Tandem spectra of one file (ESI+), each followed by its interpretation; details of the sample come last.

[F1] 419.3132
57.0696 41 C4H9+
59.0595 12
71.0857 100 C5H11+
80.9477 10
85.1010 31 C6H13+
107.0488 12 C7H7O+
127.1473 22 C9H19+
134.9819 9
149.0230 86 C8H5O3+
150.0275 10
167.0317 20
169.0878 10
244.1304 11
317.1524 9
Call: C26H43O4+; most likely C26H42O4 as [M+H]+. No structure assigned. This scan alone may not settle the call. Confidence 0.84. Eluted at 14.8 min.
Possible structures for C26H42O4 [M+H]+ (probability): Diisononyl phthalate, CC(C)CCCCCCOC(=O)c1ccccc1C(=O)OCCCCCCC(C)C, p=30% | Bis(3,5,5-trimethylhexyl) phthalate, CC(CCOC(=O)c1ccccc1C(=O)OCCC(C)CC(C)(C)C)CC(C)(C)C, p=7% | bis(3,4,5-trimethylhexyl) benzene-1,2-dicarboxylate, CC(C)C(C)C(C)CCOC(=O)c1ccccc1C(=O)OCCC(C)C(C)C(C)C, p=5% | bis(4,6-dimethylheptyl) benzene-1,2-dicarboxylate, CC(C)CC(C)CCCOC(=O)c1ccccc1C(=O)OCCCC(C)CC(C)C, p=4% | bis(5-ethylheptyl) benzene-1,2-dicarboxylate, CCC(CC)CCCCOC(=O)c1ccccc1C(=O)OCCCCC(CC)CC, p=3% | none of these, p=51%

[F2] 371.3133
55.0539 11 C4H7+
57.0699 28 C4H9+ (piece *CCCC)
59.0602 19
73.0325 11
82.8683 10
83.0490 23 C5H7O+
86.0991 23
101.0600 46 C5H9O2+
109.1001 11 C8H13+
111.0431 31 C6H7O2+
129.0550 100 C6H9O3+
130.0558 13
147.0649 38 C6H11O4+
161.1079 14
Call: Likely Di(2-ethylhexyl) adipate, CCCCC(CC)COC(=O)CCCCC(=O)OCC(CC)CCCC (C22H42O4, [M+H]+). Likely class: Fatty Acyls. Confidence 0.82. Eluted at 14.8 min.
Possible structures for C22H42O4 [M+H]+ (probability): Di(2-ethylhexyl) adipate, CCCCC(CC)COC(=O)CCCCC(=O)OCC(CC)CCCC, p=82% | none of these, p=18%

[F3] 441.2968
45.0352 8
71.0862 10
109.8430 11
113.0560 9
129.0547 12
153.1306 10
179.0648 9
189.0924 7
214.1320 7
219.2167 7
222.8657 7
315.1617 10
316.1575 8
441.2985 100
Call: Best ion formula, uncertain: C26H42NaO4+. This scan alone may not settle the call. Eluted at 14.8 min.

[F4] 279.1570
57.0707 21 C4H9+
80.9494 10
95.0041 11
99.0448 11 C5H7O2+ (loss of C11H16O2)
101.0577 9
108.0543 9
114.0898 13
121.0315 11
121.1035 10
123.0786 9
134.0934 11
136.0737 11
149.0228 100 C8H5O3+ (loss of C8H18O)
173.0508 10
Call: [M+H]+ of C16H22O4; a weak lead is Diisobutyl phthalate, CC(C)COC(=O)c1ccccc1C(=O)OCC(C)C or something close to it. Likely class: Benzene and substituted derivatives. Confidence 0.60. Eluted at 14.8 min.
Possible structures for C16H22O4 [M+H]+ (probability): Dibutyl phthalate, CCCCOC(=O)c1ccccc1C(=O)OCCCC, p=28% | Diisobutyl phthalate, CC(C)COC(=O)c1ccccc1C(=O)OCC(C)C, p=9% | Octyl hydrogen phthalate, CCCCCCCCOC(=O)c1ccccc1C(=O)O, p=6% | none of these, p=57%

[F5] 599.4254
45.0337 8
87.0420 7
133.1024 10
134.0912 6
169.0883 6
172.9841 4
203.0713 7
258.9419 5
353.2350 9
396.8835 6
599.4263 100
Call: Best ion formula, uncertain: C35H60NaO6+. This scan alone may not settle the call. Eluted at 14.8 min.

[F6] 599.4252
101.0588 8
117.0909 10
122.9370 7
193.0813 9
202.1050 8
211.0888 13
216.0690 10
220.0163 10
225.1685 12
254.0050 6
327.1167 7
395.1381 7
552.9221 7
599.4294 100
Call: Best ion formula, uncertain: C35H60NaO6+. This scan alone may not settle the call. Eluted at 14.8 min.

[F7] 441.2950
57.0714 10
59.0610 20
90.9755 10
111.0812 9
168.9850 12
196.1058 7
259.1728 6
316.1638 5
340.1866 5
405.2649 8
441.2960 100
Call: Best ion formula, uncertain: C26H42NaO4+. This scan alone may not settle the call. Eluted at 14.8 min.

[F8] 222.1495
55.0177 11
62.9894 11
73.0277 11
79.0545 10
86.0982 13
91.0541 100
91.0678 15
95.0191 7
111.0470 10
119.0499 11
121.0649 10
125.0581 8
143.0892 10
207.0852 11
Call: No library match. No formula scored well. Small ions: 121.0649 C8H9O+, 91.0541 C7H7+, 79.0545 C6H7+, 73.0277 C3H5O2+, 55.0177 C3H3O+. Commonly read as 91.0541 (benzyl or tropylium), though other structures fit. Eluted at 14.9 min.

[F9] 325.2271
58.0641 10 C3H8N+
80.9740 11
82.9116 9
84.0812 18 C5H10N+
86.0966 58 C5H12N+
87.0989 10
91.0538 100 C7H7+ benzyl/tropylium
98.9839 23
105.0273 9
107.0077 11
124.0835 10
183.1035 11 C13H13N+•
233.1637 42 C14H21N2O+ (loss of C7H8)
325.2302 33 C21H29N2O+ (precursor)
Call: Likely Denatonium, CC[N+](CC)(CC(=O)Nc1c(C)cccc1C)Cc1ccccc1 (C21H29N2O, [M]+). Likely class: Carboxylic acids and derivatives. Confidence 0.85. Eluted at 14.9 min.
Possible structures for C21H29N2O [M]+ (probability): Denatonium, CC[N+](CC)(CC(=O)Nc1c(C)cccc1C)Cc1ccccc1, p=85% | none of these, p=15%

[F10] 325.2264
67.0547 13 C5H7+
84.0809 17 C5H10N+
85.0825 8
86.0957 100 C5H12N+
91.0538 62 C7H7+ benzyl/tropylium
98.9840 51
99.0448 8
106.9499 13
109.0654 12 C7H9O+
166.0953 14
174.9910 18
233.1653 45 C14H21N2O+ (loss of C7H8)
234.1675 10
325.2271 8 C21H29N2O+ (precursor)
Call: Likely Denatonium, CC[N+](CC)(CC(=O)Nc1c(C)cccc1C)Cc1ccccc1 (C21H29N2O, [M]+). Likely class: Carboxylic acids and derivatives. Confidence 0.87. Eluted at 14.9 min.
Possible structures for C21H29N2O [M]+ (probability): Denatonium, CC[N+](CC)(CC(=O)Nc1c(C)cccc1C)Cc1ccccc1, p=87% | none of these, p=13%

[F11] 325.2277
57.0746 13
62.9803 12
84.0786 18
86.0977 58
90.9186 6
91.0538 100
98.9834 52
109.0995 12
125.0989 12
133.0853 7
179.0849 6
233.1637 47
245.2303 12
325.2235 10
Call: Ion formula C21H29N2O+; adduct and structure open. This scan alone may not settle the call. Eluted at 14.9 min.

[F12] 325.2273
45.0348 15
71.0877 10
83.0846 8 C6H11+
86.0962 42 C5H12N+
91.0534 100 C7H7+ benzyl/tropylium
92.0590 14
98.9837 38
116.9935 7
145.0886 5
148.1101 11
203.1427 8 C14H19O+ (loss of C7H10N2)
233.1657 14
238.1773 8
325.2253 33 C21H29N2O+ (precursor)
Call: Likely Denatonium, CC[N+](CC)(CC(=O)Nc1c(C)cccc1C)Cc1ccccc1 (C21H29N2O, [M]+). Likely class: Carboxylic acids and derivatives. Confidence 0.86. Eluted at 14.9 min.
Possible structures for C21H29N2O [M]+ (probability): Denatonium, CC[N+](CC)(CC(=O)Nc1c(C)cccc1C)Cc1ccccc1, p=86% | none of these, p=14%

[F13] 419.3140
57.0708 61
71.0854 100 C5H11+
72.0892 8
85.1007 37 C6H13+
86.1059 5
90.9740 5
107.0474 5
113.1330 8 C8H17+
127.1488 25
131.0728 5
149.0234 99 C8H5O3+
150.0265 5
167.0308 5
256.1476 5
Call: C26H43O4+; most likely C26H42O4 as [M+H]+. No structure assigned. This scan alone may not settle the call. Confidence 0.84. Eluted at 14.9 min.
Possible structures for C26H42O4 [M+H]+ (probability): Diisononyl phthalate, CC(C)CCCCCCOC(=O)c1ccccc1C(=O)OCCCCCCC(C)C, p=30% | Bis(3,5,5-trimethylhexyl) phthalate, CC(CCOC(=O)c1ccccc1C(=O)OCCC(C)CC(C)(C)C)CC(C)(C)C, p=7% | bis(3,4,5-trimethylhexyl) benzene-1,2-dicarboxylate, CC(C)C(C)C(C)CCOC(=O)c1ccccc1C(=O)OCCC(C)C(C)C(C)C, p=5% | bis(4,6-dimethylheptyl) benzene-1,2-dicarboxylate, CC(C)CC(C)CCCOC(=O)c1ccccc1C(=O)OCCCC(C)CC(C)C, p=4% | bis(5-ethylheptyl) benzene-1,2-dicarboxylate, CCC(CC)CCCCOC(=O)c1ccccc1C(=O)OCCCCC(CC)CC, p=3% | none of these, p=51%

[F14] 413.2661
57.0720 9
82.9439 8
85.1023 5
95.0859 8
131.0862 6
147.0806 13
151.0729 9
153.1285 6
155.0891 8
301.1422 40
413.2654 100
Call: Ion formula C24H38NaO4+; adduct and structure open. This scan alone may not settle the call. Eluted at 14.9 min.

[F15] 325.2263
56.0498 11 C3H6N+
69.0323 9
74.0979 9
80.9733 8
84.0815 11 C5H10N+
86.0966 86 C5H12N+
91.0540 100 C7H7+ benzyl/tropylium
98.9859 28
124.0771 18
148.1158 10
152.0675 18
177.1465 9
233.1643 38 C14H21N2O+ (loss of C7H8)
325.2239 8 C21H29N2O+ (precursor)
Call: Likely Denatonium, CC[N+](CC)(CC(=O)Nc1c(C)cccc1C)Cc1ccccc1 (C21H29N2O, [M]+). Confidence 0.86. Eluted at 14.9 min.
Possible structures for C21H29N2O [M]+ (probability): Denatonium, CC[N+](CC)(CC(=O)Nc1c(C)cccc1C)Cc1ccccc1, p=86% | none of these, p=14%

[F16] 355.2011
59.0587 7
84.0806 31 C5H10N+
86.0960 100 C5H12N+
91.0533 69 C7H7+
93.0593 11
113.0229 8 C5H5O3+
134.0696 12
165.1245 7
193.1158 7
245.1208 7
247.1406 9
263.1387 15 C14H19N2O3+ (loss of C7H8)
338.2349 9
355.2053 13
Call: Best ion formula, uncertain: C21H27N2O3+. This scan alone may not settle the call. Confidence 0.83. Eluted at 14.9 min.

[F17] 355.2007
69.0716 6
79.9873 9
84.0808 13 C5H10N+
86.0349 6
86.0960 100 C5H12N+
91.0544 68 C7H7+
110.0678 6
127.0775 7
143.9882 7
160.0754 9 C10H10NO+ (loss of C11H17NO2)
165.9771 6
263.1400 7
269.1509 8
355.2001 18 C21H27N2O3+ (precursor)
Call: Ion formula C21H27N2O3+; adduct and structure open. This scan alone may not settle the call. Confidence 0.93. Eluted at 15.0 min.

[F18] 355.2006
65.0419 7
69.0037 12
82.9431 9
84.0813 14 C5H10N+
84.0932 8
86.0967 100 C5H12N+
88.0752 7 C4H10NO+
91.0534 74 C7H7+
91.0870 10 C3H11N2O+
111.1181 9
166.9874 8
178.0842 19
263.1373 13 C14H19N2O3+ (loss of C7H8)
355.2025 21 C21H27N2O3+ (precursor)
Call: Ion formula C21H27N2O3+; adduct and structure open. This scan alone may not settle the call. Confidence 0.93. Eluted at 15.0 min.

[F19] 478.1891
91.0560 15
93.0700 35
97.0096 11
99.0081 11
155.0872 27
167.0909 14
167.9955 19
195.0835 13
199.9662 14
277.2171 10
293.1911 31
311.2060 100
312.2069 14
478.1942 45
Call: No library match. No formula scored well. Small ions: 99.0081 C4H3O3+, 93.0700 C7H9+. Eluted at 15.0 min.

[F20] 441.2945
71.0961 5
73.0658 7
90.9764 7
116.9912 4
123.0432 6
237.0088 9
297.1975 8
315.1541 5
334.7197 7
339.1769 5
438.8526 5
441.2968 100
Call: Best ion formula, uncertain: C26H42NaO4+. This scan alone may not settle the call. Eluted at 15.0 min.

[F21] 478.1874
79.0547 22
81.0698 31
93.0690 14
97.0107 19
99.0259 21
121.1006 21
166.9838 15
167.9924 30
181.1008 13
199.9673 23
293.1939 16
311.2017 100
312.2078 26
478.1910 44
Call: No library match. Candidate ion formulas, none certain: C24H32NO7S+ 0.29. Small ions: 121.1006 C9H13+, 93.0690 C7H9+, 81.0698 C6H9+, 79.0547 C6H7+. Eluted at 15.1 min.

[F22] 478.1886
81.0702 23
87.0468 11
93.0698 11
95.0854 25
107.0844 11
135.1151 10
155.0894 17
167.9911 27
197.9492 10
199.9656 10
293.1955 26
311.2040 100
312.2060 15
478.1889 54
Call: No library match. No formula scored well. Small ions: 107.0844 C8H11+, 95.0854 C7H11+, 93.0698 C7H9+, 81.0702 C6H9+. Eluted at 15.1 min.

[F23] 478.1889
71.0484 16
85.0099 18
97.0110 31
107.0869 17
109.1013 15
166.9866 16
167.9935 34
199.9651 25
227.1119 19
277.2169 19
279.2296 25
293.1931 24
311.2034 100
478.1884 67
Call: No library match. No formula scored well. Small ions: 109.1013 C8H13+. Eluted at 15.1 min.

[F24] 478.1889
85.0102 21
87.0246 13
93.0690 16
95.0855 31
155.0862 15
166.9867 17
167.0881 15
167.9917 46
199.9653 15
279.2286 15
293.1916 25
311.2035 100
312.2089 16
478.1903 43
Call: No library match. No formula scored well. Small ions: 95.0855 C7H11+, 93.0690 C7H9+. Eluted at 15.1 min.

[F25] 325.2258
69.0695 12 C5H9+
84.0805 15 C5H10N+
86.0965 83 C5H12N+
91.0541 100 C7H7+ benzyl/tropylium
92.0616 22 C7H8+•
95.0466 17
98.9819 28
109.0658 10
158.9642 10
185.0708 11 C11H9N2O+ (loss of C10H20)
215.0292 11
233.1657 36
234.1659 10
325.2260 30 C21H29N2O+ (precursor)
Call: Likely Denatonium, CC[N+](CC)(CC(=O)Nc1c(C)cccc1C)Cc1ccccc1 (C21H29N2O, [M]+). Confidence 0.86. Eluted at 15.1 min.
Possible structures for C21H29N2O [M]+ (probability): Denatonium, CC[N+](CC)(CC(=O)Nc1c(C)cccc1C)Cc1ccccc1, p=86% | none of these, p=14%

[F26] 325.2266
45.0331 12 C2H5O+
59.0489 7 C3H7O+
59.0598 10 C2H7N2+
77.0042 6
80.9752 9
86.0961 100 C5H12N+
87.0493 13
91.0544 89 C7H7+ benzyl/tropylium
98.9846 90
186.2206 8
193.1970 6
233.1659 29
323.2693 10
325.2292 21 C21H29N2O+ (precursor)
Call: Likely Denatonium, CC[N+](CC)(CC(=O)Nc1c(C)cccc1C)Cc1ccccc1 (C21H29N2O, [M]+). Confidence 0.87. Eluted at 15.1 min.
Possible structures for C21H29N2O [M]+ (probability): Denatonium, CC[N+](CC)(CC(=O)Nc1c(C)cccc1C)Cc1ccccc1, p=87% | none of these, p=13%

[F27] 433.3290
57.0692 26 C4H9+
71.0859 27 C5H11+
72.0887 11
85.1008 48 C6H13+
98.9773 8
127.1462 22
128.1505 6
141.1632 6 C10H21+
141.1819 7
149.0237 100 C8H5O3+
150.0294 6
167.0340 13 C8H7O4+
265.1080 6
415.3832 6
Call: C27H45O4+; most likely C27H44O4 as [M+H]+. No structure assigned. Confidence 0.86. Eluted at 15.1 min.
Possible structures for C27H44O4 [M+H]+ (probability): CC(C)CCCCCCCOC(=O)c1ccccc1C(=O)OCCCCCCC(C)C, p=14% | 2-O-decyl 1-O-nonyl benzene-1,2-dicarboxylate, CCCCCCCCCCOC(=O)c1ccccc1C(=O)OCCCCCCCCC, p=9% | none of these, p=77%

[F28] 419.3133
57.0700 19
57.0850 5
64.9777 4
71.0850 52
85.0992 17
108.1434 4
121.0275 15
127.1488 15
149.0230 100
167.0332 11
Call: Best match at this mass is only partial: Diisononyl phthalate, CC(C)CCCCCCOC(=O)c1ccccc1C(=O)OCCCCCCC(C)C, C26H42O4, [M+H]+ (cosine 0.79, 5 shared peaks). Candidate ion formulas, none certain: C26H43O4+ 0.73. Top candidate: [M+H]+ of C26H42O4. Assuming C26H43O4+: fragment formulas: 167.0332 C8H7O4+, 149.0230 C8H5O3+, 127.1488 C9H19+, 121.0275 C7H5O2+, 71.0850 C5H11+, 57.0700 C4H9+. Eluted at 15.2 min.

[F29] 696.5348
79.0538 8 C6H7+
94.0648 15 C6H8N+
96.0818 10
107.0891 8
121.1011 24 C9H13+
145.0497 14 C6H9O4+
227.1996 9 C14H27O2+
245.2270 8 C18H29+
250.2537 17
262.2524 100 C18H32N+
263.2531 23
516.4824 15
518.5067 8
696.5443 42 C40H74NO8+ (precursor)
Call: Probably HexCer 34:3;O2, C40H73NO8, as [M+H]+. Confidence 0.75. Eluted at 15.2 min.

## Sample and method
Source: Nepenthes x ventrata
Acquired on: Bruker Daltonics maXis series
Preparation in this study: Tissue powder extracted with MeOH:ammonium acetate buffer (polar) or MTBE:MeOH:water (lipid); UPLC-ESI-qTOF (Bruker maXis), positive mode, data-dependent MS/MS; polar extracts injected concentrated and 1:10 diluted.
Extract: non-polar (MTBE)
Method: diluted 1:10 injection, positive mode
Treatment: fed Drosophila melanogaster
Material: pitcher tissue
Time: 72 h
Data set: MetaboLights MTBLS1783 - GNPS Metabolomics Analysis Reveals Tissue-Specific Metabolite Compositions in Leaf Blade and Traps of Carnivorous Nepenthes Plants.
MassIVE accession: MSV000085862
